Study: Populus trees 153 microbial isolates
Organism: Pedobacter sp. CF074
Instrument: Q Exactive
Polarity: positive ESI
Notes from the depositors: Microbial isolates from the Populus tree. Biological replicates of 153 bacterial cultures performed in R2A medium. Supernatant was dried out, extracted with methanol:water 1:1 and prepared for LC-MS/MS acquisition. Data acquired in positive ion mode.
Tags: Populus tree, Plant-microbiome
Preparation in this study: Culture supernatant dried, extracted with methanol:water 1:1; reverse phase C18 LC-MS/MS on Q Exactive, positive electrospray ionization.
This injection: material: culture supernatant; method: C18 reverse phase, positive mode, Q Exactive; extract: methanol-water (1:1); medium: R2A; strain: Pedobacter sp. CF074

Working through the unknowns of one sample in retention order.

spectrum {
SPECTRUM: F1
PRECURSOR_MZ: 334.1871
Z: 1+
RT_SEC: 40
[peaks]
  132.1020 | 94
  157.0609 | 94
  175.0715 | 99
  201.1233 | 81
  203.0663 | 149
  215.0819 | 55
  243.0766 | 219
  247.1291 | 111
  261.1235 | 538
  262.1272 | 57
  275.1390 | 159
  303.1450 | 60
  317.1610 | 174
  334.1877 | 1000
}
Neutral losses: NH3 to 317.1610, CH5N to 303.1450. Fragments with one fitting formula: 157.0609 C6H9N2O3+, 132.1020 C6H14NO2+. Candidate ion formulas, none certain: C16H24N5O3+, score 0.31.

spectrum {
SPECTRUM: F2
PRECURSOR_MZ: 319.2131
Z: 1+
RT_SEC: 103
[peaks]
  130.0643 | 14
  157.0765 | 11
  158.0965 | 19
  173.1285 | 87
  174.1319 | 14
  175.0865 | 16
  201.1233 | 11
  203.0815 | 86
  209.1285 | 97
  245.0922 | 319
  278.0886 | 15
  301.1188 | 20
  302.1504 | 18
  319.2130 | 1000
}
Fragments with one fitting formula: 173.1285 C8H17N2O2+, 158.0965 C11H12N+.

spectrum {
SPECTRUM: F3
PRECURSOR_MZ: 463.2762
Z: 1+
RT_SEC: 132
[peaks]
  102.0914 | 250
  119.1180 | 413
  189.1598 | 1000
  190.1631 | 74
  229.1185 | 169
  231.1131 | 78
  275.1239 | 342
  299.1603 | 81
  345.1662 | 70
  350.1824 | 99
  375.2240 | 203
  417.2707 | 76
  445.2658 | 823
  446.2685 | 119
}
Neutral losses: H2O to 445.2658. Candidate ion formulas, none certain: C20H39N4O8+, score 0.82. Top candidate: [M+H]+ of C20H38N4O8. Under C20H39N4O8+: assigned ions: 445.2658 C20H37N4O7+, 417.2707 C19H37N4O6+, 375.2240 C16H31N4O6+, 350.1824 C15H28NO8+, 345.1662 C15H25N2O7+, 299.1603 C14H23N2O5+, 275.1239 C11H19N2O6+, 231.1131 C13H15N2O2+, 229.1185 C10H17N2O4+, 189.1598 C9H21N2O2+, 119.1180 C5H15N2O+, 102.0914 C5H12NO+.
